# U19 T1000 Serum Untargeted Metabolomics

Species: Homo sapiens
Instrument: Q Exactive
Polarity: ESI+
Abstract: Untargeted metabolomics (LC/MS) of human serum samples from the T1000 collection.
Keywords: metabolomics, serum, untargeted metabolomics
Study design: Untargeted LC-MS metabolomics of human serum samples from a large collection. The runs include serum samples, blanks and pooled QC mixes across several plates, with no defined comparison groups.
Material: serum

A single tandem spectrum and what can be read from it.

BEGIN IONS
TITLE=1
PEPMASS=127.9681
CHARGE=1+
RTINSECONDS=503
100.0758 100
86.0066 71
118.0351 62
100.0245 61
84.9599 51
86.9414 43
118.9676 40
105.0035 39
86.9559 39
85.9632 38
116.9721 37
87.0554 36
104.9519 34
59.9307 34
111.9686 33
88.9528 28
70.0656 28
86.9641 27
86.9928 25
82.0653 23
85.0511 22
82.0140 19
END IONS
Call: Formula: undetermined. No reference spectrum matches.
